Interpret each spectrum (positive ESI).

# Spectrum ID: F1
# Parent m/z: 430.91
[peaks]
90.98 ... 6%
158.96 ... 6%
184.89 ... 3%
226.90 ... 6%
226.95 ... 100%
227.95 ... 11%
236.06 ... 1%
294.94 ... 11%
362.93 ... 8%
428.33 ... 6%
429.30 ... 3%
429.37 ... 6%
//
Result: Likely inorganic or metal-containing ion. Observed at 8.8 min.

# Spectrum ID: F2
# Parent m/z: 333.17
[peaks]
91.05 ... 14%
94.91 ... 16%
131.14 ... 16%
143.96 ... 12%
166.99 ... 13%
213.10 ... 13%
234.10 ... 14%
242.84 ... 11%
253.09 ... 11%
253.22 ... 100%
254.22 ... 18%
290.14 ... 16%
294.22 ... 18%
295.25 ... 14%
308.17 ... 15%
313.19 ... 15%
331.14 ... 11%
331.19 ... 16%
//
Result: [M+Na]+ of C14H30O5S; a weak lead is C12-ae1s (tentative), CCCCCCCCCCCCOCCOS(=O)(=O)O or something close to it. Observed at 6.0 min.

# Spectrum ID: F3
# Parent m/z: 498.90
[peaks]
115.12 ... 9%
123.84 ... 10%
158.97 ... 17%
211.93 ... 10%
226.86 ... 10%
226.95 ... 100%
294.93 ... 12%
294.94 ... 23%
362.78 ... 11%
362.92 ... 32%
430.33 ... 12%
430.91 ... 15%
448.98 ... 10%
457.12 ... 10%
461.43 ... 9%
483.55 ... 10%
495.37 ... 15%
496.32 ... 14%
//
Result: Likely inorganic or metal-containing ion. Observed at 9.5 min.

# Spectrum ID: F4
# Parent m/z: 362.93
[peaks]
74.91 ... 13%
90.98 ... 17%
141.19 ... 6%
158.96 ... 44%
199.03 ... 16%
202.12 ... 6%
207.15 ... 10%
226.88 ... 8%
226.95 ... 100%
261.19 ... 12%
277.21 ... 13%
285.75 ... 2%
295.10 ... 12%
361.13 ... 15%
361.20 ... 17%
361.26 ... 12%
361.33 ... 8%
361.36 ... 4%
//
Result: Likely inorganic or metal-containing ion. This scan alone may not settle the call. Observed at 9.3 min.

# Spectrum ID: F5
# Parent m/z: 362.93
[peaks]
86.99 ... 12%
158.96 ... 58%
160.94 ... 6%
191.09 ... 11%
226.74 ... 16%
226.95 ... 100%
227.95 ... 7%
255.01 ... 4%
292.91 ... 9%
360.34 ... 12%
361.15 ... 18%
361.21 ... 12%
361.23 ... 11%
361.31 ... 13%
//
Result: Likely inorganic or metal-containing ion. Observed at 9.6 min.

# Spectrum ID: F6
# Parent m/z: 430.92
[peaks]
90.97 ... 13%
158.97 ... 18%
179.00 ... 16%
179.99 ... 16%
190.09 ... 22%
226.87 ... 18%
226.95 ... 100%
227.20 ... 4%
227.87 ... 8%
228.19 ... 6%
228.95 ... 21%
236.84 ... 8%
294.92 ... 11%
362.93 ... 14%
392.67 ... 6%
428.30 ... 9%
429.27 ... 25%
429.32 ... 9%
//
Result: Likely inorganic or metal-containing ion. This scan alone may not settle the call. Observed at 8.6 min.

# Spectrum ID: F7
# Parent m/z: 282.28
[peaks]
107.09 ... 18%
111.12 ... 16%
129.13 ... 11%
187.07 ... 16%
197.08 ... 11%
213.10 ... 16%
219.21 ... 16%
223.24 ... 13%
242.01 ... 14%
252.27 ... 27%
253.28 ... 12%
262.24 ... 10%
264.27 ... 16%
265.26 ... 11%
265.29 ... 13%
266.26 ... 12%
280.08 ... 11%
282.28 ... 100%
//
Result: Best ion formula, uncertain: C18H36NO+. This ion alone may not settle the call. Observed at 5.6 min.

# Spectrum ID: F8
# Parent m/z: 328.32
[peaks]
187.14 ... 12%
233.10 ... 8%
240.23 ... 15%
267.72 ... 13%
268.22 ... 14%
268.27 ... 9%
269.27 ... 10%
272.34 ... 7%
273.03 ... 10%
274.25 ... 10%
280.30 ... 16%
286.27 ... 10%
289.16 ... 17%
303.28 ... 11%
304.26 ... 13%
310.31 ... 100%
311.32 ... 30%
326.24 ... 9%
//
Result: Best ion formula, uncertain: C20H42NO2+. Observed at 6.1 min.

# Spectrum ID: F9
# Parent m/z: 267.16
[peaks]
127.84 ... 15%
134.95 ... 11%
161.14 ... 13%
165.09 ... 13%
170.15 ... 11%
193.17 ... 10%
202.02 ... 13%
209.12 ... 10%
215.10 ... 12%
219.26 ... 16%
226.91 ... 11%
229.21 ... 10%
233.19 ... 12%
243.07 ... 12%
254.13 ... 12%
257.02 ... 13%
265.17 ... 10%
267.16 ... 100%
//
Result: Best ion formula, uncertain: C13H24NaO4+. This ion alone may not settle the call. Observed at 5.8 min.

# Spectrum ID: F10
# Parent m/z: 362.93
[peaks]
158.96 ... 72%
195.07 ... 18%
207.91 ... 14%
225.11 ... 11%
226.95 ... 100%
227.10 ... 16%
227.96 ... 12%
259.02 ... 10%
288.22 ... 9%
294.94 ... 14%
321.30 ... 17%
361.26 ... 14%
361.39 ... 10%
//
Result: Likely inorganic or metal-containing ion. This scan alone may not settle the call. Observed at 9.2 min.

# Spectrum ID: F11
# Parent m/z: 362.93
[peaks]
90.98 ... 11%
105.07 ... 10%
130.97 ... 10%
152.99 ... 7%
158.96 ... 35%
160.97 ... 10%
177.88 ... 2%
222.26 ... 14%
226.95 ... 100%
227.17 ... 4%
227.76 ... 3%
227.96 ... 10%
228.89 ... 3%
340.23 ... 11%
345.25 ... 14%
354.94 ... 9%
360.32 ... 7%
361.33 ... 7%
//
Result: Likely inorganic or metal-containing ion. Observed at 9.8 min.

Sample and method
Sample origin: Homo sapiens
MS platform: maXis
Preparation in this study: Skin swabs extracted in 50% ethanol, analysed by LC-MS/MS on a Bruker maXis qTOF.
Study design: Skin swab samples were collected from 17 facial spots of one volunteer every day for 10 days to map the skin surface chemistry over time. Beauty products used by the subject were also analysed to relate skin molecules to product exposure.
Time: day 6
Material: facial skin swab
Dataset: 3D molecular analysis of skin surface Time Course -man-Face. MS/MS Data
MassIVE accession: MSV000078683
